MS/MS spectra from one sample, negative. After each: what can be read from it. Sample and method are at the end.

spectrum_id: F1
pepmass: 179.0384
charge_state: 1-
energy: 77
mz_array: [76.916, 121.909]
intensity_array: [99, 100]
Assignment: Tentative composition C6H11O4S-. This ion alone may not settle the call. Some main peaks are unassigned, so the spectrum may be mixed. tR 570 s.

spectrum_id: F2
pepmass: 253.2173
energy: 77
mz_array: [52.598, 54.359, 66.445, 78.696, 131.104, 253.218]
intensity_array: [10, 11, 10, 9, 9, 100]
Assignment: The ion is C16H29O2-. A better scan would help confirm this. tR 569 s.

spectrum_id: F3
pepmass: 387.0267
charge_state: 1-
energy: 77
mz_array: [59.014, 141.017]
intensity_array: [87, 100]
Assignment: Likely salt cluster ion: C10H15O10Na4-. (p = 0.95). tR 568 s.

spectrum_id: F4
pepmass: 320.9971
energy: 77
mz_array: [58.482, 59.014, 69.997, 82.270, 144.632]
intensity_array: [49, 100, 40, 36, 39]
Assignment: Likely salt cluster ion: C8H12O8Na2K-. A better scan would help confirm this. (p = 0.95). tR 569 s.

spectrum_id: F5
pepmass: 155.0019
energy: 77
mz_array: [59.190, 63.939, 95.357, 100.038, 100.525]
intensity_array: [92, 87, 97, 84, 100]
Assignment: Tentative composition C3H7O5S-. A better scan would help confirm this. Some main peaks are unassigned, so the spectrum may be mixed. tR 569 s.

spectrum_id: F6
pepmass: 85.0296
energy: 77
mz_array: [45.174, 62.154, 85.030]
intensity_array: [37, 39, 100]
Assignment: The ion is C4H5O2-. A better scan would help confirm this. tR 567 s.

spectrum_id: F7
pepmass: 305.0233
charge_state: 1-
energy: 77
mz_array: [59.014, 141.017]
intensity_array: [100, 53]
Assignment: Likely salt cluster ion: C8H12O8Na3-. A better scan would help confirm this. (p = 0.95). tR 568 s.

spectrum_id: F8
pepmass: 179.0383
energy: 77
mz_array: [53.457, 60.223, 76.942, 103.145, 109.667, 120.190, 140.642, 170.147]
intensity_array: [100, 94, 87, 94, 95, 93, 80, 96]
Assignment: Tentative composition C6H11O4S-. A better scan would help confirm this. Some main peaks are unassigned, so the spectrum may be mixed. tR 567 s.

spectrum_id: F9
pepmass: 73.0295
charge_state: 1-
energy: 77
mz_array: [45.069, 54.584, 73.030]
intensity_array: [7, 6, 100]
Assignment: The ion is C3H5O2-. A better scan would help confirm this. tR 569 s.

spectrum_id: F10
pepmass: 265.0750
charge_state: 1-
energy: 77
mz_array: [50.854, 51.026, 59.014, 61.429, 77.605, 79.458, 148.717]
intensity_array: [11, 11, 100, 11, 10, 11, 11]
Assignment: Tentative composition C10H17O6S-. A better scan would help confirm this. (p = 0.82). tR 569 s.
Annotated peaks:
- 59.014 C2H3O2-

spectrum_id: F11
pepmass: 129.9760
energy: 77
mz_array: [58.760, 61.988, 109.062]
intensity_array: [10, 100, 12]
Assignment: Likely salt cluster ion: CHNO5Na-. A better scan would help confirm this. (p = 0.95). tR 570 s.

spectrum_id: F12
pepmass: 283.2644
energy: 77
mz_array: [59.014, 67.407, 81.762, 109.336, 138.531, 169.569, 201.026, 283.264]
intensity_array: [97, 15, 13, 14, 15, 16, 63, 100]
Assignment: Ion C18H35O2-, likely [M-H]- of C18H36O2; structure open. The spectrum may be mixed. tR 570 s.

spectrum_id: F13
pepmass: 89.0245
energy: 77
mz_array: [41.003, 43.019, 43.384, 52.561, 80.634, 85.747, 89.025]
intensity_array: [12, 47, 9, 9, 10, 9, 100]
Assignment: The ion is C3H5O3-. (p = 1.00). tR 567 s.
Annotated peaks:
- 41.003 C2HO- (CH4O2 lost)
- 43.019 C2H3O- (CH2O2 lost)
- 89.025 precursor

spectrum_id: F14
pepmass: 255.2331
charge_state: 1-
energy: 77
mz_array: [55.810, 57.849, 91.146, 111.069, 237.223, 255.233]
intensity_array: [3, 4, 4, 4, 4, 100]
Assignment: Tentative composition C16H31O2-. A better scan would help confirm this. tR 567 s.

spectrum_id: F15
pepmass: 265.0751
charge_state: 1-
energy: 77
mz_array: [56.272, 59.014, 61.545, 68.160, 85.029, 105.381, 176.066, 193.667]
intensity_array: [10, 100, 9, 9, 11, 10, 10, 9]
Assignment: Tentative composition C10H17O6S-. (p = 0.62). tR 566 s.
Annotated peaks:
- 59.014 C2H3O2-
- 85.029 C4H5O2-

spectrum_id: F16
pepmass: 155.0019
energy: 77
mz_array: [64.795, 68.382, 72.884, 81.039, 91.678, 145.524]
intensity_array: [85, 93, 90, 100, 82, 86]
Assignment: Tentative composition C3H7O5S-. A better scan would help confirm this. Some main peaks are unassigned, so the spectrum may be mixed. tR 565 s.

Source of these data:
MS platform: Thermo Orbitrap Exploris 240
Run type: pooled QC
Sample: material: Bacterial cells
Study: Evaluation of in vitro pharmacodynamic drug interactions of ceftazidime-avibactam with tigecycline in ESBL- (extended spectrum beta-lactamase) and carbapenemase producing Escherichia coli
